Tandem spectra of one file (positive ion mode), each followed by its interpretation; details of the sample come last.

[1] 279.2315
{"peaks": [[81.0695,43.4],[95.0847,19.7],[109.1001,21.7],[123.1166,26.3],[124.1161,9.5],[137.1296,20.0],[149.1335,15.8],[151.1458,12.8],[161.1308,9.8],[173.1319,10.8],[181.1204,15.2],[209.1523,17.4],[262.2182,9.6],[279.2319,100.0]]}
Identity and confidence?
Composition C18H31O2+; not identified further. Observed at 261 s.

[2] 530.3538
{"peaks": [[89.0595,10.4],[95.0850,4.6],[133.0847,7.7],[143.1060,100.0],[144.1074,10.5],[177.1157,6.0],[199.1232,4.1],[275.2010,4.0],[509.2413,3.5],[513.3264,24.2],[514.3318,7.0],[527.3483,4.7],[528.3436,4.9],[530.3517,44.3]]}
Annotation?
Tentatively CCCCCC(=O)OCCOCCOCCOCCOCCOCCOCCOCCOCCO (C24H48O11, [M+NH4]+). Observed at 257 s.
Ranked candidates for C24H48O11 [M+NH4]+: CCCCCC(=O)OCCOCCOCCOCCOCCOCCOCCOCCOCCO: 0.68 | other: 0.32
Assigned peaks: 89.0595 = C4H9O2+ | 95.0850 = C7H11+ | 133.0847 = C6H13O3+ | 143.1060 = C8H15O2+ | 275.2010 = C18H27O2+ | 513.3264 = C24H49O11+ loss of NH3 | 530.3517 = C24H52NO11+ precursor

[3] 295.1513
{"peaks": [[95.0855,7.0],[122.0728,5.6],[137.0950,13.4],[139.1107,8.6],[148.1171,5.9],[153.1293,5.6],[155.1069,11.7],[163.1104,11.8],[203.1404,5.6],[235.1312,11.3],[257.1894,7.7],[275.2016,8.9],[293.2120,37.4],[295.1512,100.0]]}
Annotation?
Ion formula probably C14H24NaO5+. Observed at 259 s.
Assigned peaks: 95.0855 = C7H11+ | 122.0728 = C8H10O+• | 137.0950 = C9H13O+ | 139.1107 = C9H15O+ | 155.1069 = C9H15O2+ | 163.1104 = C11H15O+ | 203.1404 = C12H20NaO+ loss of C2H4O4 | 295.1512 = C14H24NaO5+ precursor

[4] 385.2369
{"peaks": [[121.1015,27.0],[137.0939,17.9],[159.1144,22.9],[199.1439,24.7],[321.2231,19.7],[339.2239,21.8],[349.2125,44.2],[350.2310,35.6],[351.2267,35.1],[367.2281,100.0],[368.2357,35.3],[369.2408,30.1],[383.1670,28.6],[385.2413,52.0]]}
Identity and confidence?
Fragments with one fitting formula: 121.1015 C9H13+. Formula: undetermined. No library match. Observed at 252 s.

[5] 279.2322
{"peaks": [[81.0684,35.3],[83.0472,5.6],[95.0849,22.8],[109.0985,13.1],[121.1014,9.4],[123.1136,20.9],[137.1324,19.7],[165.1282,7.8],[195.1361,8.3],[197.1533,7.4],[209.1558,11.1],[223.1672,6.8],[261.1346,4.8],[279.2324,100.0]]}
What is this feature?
Composition C18H31O2+; not identified further. A better scan would help confirm this. Observed at 262 s.

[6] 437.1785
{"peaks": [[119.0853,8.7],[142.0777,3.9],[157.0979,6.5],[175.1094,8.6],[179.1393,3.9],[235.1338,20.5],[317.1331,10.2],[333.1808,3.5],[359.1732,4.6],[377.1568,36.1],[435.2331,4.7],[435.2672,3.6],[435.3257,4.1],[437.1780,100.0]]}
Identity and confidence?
Ion formula probably C20H30NaO9+. Observed at 254 s.
Assigned peaks: 119.0853 = C9H11+ | 142.0777 = C11H10+• | 175.1094 = C10H16NaO+ | 179.1393 = C10H20NaO+ | 235.1338 = C14H19O3+ | 377.1568 = C18H26NaO7+ loss of C2H4O2 | 437.1780 = C20H30NaO9+ precursor

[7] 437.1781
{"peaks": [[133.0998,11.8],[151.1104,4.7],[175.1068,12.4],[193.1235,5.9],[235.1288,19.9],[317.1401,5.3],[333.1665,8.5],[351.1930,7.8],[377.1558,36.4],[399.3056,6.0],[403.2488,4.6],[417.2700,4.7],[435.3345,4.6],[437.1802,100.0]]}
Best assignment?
Composition C20H30NaO9+; not identified further. Observed at 253 s.

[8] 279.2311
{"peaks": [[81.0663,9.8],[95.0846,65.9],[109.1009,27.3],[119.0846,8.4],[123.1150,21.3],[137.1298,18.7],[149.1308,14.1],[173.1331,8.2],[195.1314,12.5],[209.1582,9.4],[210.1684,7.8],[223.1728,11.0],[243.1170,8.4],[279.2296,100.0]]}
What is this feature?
Composition C18H31O2+; not identified further. Observed at 263 s.

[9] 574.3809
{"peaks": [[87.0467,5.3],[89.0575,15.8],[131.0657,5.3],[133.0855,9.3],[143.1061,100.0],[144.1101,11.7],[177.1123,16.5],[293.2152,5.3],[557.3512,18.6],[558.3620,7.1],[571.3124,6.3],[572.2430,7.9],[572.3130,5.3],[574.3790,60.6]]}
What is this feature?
Composition C26H56NO12+; not identified further. A better scan would help confirm this. Observed at 258 s.
Assigned peaks: 133.0855 = C6H13O3+ | 143.1061 = C8H15O2+ | 557.3512 = C26H53O12+ loss of NH3 | 574.3790 = C26H56NO12+ precursor

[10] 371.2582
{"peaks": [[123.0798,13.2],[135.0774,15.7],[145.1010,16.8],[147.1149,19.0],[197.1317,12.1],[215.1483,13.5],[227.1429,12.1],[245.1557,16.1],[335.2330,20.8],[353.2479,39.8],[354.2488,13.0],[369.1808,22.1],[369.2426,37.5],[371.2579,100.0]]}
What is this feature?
Composition C24H35O3+; not identified further. Observed at 252 s.

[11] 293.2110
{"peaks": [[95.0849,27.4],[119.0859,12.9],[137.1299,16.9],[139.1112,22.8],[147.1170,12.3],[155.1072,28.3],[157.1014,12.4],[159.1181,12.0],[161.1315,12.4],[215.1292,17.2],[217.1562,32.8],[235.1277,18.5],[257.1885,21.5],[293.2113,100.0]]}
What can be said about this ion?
Composition C18H29O3+; not identified further. Observed at 260 s.

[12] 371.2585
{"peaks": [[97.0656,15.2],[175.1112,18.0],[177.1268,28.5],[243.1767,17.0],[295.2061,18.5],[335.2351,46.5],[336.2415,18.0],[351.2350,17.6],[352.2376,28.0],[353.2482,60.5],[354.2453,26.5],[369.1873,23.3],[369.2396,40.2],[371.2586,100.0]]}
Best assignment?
Composition C24H35O3+; not identified further. Observed at 259 s.

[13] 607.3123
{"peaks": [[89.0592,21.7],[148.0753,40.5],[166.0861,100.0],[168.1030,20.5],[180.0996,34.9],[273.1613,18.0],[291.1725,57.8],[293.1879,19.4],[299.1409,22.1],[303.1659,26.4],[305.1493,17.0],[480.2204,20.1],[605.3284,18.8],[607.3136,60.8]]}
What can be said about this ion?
Ion formula probably C33H43N4O7+. A better scan would help confirm this. Observed at 252 s.
Assigned peaks: 148.0753 = C9H10NO+ | 166.0861 = C9H12NO2+ | 303.1659 = C12H23N4O5+ | 305.1493 = C16H21N2O4+ | 607.3136 = C33H43N4O7+ precursor

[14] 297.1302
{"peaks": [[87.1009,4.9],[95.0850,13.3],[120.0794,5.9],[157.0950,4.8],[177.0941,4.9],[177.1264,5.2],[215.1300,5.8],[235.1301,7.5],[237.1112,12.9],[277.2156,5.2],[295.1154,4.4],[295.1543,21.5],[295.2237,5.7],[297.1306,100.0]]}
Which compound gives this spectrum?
Fragments with one fitting formula: 95.0850 C7H11+. Formula: undetermined. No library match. Observed at 256 s.

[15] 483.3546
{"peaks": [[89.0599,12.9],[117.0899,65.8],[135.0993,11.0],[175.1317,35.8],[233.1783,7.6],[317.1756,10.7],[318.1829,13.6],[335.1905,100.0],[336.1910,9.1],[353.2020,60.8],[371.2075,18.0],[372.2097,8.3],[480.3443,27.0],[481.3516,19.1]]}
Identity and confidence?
Composition C24H51O9+; not identified further. A better scan would help confirm this. Some main peaks are unassigned, so the spectrum may be mixed. Observed at 262 s.

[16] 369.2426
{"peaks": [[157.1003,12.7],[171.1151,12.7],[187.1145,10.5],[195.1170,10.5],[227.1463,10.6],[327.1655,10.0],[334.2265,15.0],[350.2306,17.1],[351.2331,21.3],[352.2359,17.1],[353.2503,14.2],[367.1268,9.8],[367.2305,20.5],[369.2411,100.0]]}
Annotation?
Ion formula probably C24H33O3+. Observed at 253 s.

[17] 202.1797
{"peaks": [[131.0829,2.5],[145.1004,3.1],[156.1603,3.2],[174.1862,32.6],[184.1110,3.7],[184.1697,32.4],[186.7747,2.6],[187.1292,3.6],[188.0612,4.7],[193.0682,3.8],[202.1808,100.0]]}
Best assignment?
Likely formula C11H23NO2 ([M+H]+, ion C11H24NO2+). Observed at 260 s.

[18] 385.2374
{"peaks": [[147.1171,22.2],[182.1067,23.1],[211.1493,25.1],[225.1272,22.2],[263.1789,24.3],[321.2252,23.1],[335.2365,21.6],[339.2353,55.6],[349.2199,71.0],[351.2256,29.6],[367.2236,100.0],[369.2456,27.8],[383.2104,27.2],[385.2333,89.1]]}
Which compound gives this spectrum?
Fragments with one fitting formula: 147.1171 C11H15+. Formula: undetermined. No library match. Observed at 251 s.

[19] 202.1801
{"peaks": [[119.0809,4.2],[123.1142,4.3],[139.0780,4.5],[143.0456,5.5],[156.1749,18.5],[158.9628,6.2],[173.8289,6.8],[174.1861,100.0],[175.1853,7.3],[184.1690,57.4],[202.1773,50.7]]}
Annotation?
Mass differences fit H2O to 184.1690, CH2O2 to 156.1749. Fragments with one fitting formula: 156.1749 C10H22N+. Formula: undetermined. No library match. Observed at 262 s.

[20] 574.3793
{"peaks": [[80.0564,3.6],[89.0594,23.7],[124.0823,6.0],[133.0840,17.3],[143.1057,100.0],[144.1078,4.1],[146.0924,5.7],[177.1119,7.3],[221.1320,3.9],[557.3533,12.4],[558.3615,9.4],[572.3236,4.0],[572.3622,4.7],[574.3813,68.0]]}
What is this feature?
Tentatively CCCCCC(=O)OCCOCCOCCOCCOCCOCCOCCOCCOCCOCCO (C26H52O12, [M+NH4]+). Observed at 259 s.
Ranked candidates for C26H52O12 [M+NH4]+: CCCCCC(=O)OCCOCCOCCOCCOCCOCCOCCOCCOCCOCCO: 0.67 | CCC(C)(C)C(=O)OCCOCCOCCOCCOCCOCCOCCOCCOCCOCCO: 0.04 | other: 0.29
Assigned peaks: 89.0594 = C4H9O2+ | 143.1057 = C8H15O2+ | 557.3533 = C26H53O12+ loss of NH3 | 574.3813 = C26H56NO12+ precursor

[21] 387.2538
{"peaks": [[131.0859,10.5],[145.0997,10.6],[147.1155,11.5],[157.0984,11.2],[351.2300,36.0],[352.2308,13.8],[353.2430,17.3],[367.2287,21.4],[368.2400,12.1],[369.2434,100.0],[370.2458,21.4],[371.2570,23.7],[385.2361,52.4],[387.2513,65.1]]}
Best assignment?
Composition C24H35O4+; not identified further. Observed at 255 s.

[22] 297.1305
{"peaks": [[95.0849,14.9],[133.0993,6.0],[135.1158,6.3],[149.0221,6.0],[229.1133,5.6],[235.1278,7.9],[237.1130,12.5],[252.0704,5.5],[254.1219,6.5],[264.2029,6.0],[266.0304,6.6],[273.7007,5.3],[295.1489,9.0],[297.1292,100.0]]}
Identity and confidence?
Composition C13H22NaO6+; not identified further. A better scan would help confirm this. Observed at 256 s.

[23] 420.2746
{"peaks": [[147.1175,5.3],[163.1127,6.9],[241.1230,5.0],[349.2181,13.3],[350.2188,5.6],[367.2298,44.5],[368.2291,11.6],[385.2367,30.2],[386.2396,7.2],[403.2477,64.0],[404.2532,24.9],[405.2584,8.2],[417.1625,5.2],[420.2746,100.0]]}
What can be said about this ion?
Likely formula C24H34O5 ([M+NH4]+, ion C24H38NO5+). A better scan would help confirm this. Observed at 263 s.
Assigned peaks: 147.1175 = C11H15+ | 385.2367 = C24H33O4+ loss of H2O + NH3 | 403.2477 = C24H35O5+ loss of NH3 | 420.2746 = C24H38NO5+ precursor

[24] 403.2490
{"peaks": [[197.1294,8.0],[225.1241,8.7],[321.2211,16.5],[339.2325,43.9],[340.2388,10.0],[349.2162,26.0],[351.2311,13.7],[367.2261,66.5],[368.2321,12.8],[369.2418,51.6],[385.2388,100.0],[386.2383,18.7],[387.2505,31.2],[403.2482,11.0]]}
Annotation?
Likely formula C24H34O5 ([M+H]+, ion C24H35O5+). Likely class: Steroids and steroid derivatives. Observed at 253 s.
Ranked candidates for C24H34O5 [M+H]+: Dehydrocholic acid, CC(CCC(=O)O)C1CCC2C3C(=O)CC4CC(=O)CCC4(C)C3CC(=O)C12C: 0.09 | CC(CCC(=O)O)C1CCC2C3CC(=O)C4CC(=O)CCC4(C)C3CC(=O)C12C: 0.08 | other: 0.83
Assigned peaks: 321.2211 = C23H29O+ loss of CH6O4 | 339.2325 = C23H31O2+ loss of CH2O2 + H2O | 349.2162 = C24H29O2+ loss of 3 H2O | 367.2261 = C24H31O3+ loss of 2 H2O | 385.2388 = C24H33O4+ loss of H2O | 403.2482 = C24H35O5+ precursor

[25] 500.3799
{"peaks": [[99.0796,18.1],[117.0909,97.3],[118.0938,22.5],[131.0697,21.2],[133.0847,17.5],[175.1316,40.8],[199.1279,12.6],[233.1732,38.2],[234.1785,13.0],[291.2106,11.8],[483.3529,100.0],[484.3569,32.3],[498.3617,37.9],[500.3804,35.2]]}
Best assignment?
Tentatively PPG (8), CC(O)COC(C)COC(C)COC(C)COC(C)COC(C)COC(C)COC(C)CO or a related isomer (C24H50O9, [M+NH4]+). Observed at 262 s.
Ranked candidates for C24H50O9 [M+NH4]+: PPG (8), CC(O)COC(C)COC(C)COC(C)COC(C)COC(C)COC(C)COC(C)CO: 0.43 | other: 0.57
Assigned peaks: 99.0796 = C6H11O+ | 117.0909 = C6H13O2+ | 131.0697 = C6H11O3+ | 133.0847 = C6H13O3+ | 175.1316 = C9H19O3+ | 233.1732 = C12H25O4+ | 483.3529 = C24H51O9+ loss of NH3 | 500.3804 = C24H54NO9+ precursor

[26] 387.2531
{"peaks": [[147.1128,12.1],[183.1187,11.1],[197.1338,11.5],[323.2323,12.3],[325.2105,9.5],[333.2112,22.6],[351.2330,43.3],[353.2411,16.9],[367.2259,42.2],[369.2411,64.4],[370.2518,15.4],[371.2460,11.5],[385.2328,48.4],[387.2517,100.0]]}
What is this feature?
Composition C24H35O4+; not identified further. Observed at 257 s.

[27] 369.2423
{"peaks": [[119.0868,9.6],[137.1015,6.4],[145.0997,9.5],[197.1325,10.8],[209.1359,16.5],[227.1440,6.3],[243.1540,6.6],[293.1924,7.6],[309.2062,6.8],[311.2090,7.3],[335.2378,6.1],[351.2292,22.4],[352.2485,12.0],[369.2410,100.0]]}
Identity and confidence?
Composition C24H33O3+; not identified further. Observed at 254 s.

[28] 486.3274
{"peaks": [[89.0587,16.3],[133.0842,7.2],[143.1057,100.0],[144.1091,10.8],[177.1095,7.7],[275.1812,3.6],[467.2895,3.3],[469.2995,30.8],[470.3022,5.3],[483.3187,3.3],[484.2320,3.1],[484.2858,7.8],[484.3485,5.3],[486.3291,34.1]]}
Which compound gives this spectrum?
Ion formula probably C22H48NO10+. This ion alone may not settle the call. Observed at 254 s.
Assigned peaks: 89.0587 = C4H9O2+ | 143.1057 = C8H15O2+ | 469.2995 = C22H45O10+ loss of NH3 | 486.3291 = C22H48NO10+ precursor

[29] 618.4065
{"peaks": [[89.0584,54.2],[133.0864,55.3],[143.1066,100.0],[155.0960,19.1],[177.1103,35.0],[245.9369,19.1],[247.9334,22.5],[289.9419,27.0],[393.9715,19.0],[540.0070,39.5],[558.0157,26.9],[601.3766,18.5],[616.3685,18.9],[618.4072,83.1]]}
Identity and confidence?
Likely formula C28H56O13 ([M+NH4]+, ion C28H60NO13+). Observed at 262 s.

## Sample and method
Source: Homo sapiens
Instrument: maXis
Preparation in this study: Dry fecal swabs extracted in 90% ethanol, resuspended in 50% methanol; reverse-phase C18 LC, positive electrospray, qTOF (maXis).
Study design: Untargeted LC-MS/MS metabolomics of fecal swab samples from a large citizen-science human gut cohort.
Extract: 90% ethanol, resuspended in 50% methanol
Material: feces
Title: AmericanGut3K dataset
